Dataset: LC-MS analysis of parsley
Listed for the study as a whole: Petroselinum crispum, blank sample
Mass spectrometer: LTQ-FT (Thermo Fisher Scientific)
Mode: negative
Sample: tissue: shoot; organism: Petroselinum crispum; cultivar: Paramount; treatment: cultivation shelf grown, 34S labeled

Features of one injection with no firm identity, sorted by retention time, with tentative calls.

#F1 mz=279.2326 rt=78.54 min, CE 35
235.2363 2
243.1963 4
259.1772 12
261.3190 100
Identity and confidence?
Tentative composition C18H31O2-. Some main peaks are unassigned, so the spectrum may be mixed.

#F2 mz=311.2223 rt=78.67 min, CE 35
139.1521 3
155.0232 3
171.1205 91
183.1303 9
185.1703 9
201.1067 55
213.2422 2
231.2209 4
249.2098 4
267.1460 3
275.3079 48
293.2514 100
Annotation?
Tentative composition C18H31O4-. Some main peaks are unassigned, so the spectrum may be mixed.

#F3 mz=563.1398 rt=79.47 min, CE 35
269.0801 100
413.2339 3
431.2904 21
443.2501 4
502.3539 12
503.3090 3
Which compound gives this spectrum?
Tentative formulas, best first: C19H32O17P-, score 0.10. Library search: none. The spectrum may be mixed.

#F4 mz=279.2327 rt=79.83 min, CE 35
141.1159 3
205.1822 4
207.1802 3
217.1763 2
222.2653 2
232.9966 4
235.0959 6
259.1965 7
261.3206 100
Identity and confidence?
Tentative composition C18H31O2-. Some main peaks are unassigned, so the spectrum may be mixed.

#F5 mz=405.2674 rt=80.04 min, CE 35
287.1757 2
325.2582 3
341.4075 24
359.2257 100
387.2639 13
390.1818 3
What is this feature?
Mass differences fit C2H6O to 359.2257. Tentative formulas, best first: C21H41O5S-, score 0.19. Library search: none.

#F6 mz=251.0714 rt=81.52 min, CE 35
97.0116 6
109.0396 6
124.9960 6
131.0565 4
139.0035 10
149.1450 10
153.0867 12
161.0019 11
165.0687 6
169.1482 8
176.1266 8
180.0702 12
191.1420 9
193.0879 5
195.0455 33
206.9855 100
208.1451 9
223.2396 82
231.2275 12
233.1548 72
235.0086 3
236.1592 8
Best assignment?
Tentative composition C16H11O3-. Some main peaks are unassigned, so the spectrum may be mixed.

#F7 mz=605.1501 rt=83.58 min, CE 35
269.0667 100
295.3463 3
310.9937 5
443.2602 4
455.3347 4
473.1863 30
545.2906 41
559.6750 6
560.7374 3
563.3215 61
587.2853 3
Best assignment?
Tentative composition C28H29O15-.

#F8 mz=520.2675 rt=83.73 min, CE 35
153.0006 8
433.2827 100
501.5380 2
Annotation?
Tentative composition C24H43NO9P-. The spectrum may be mixed.
